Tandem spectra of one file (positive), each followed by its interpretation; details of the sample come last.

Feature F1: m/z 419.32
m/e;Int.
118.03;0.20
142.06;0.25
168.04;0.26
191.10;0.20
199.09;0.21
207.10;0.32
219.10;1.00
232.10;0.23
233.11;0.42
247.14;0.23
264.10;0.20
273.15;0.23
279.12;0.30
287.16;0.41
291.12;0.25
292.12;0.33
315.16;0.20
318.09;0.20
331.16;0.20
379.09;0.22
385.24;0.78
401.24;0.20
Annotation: Tentative composition C24H44NaO4+. Another ion of the same compound would help confirm this. Retention time: 6.5 min.

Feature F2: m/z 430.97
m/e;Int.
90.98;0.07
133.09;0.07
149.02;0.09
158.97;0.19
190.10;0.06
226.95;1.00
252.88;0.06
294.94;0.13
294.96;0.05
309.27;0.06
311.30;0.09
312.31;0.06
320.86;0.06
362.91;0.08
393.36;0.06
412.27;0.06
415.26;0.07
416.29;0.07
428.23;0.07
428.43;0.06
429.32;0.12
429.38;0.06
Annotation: Reads as inorganic or metal-containing ion. This scan alone may not settle the call. Retention time: 10.9 min.

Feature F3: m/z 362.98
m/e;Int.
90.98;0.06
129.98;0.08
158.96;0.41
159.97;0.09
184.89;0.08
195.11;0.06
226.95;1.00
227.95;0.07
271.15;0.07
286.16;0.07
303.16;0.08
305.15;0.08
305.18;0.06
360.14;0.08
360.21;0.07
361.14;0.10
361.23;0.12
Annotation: Reads as inorganic or metal-containing ion. Retention time: 11.4 min.

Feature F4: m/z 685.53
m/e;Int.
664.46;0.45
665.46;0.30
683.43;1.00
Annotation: Tentative composition C38H74N2O6P+. Retention time: 12.1 min.

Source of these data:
Organism or sample type: Cyanobacteria
MS platform: maXis
Preparation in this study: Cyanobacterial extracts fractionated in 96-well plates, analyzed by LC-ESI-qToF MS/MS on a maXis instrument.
Method: LC-ESI-qToF MS/MS, maXis
Title: Cyanobacteria
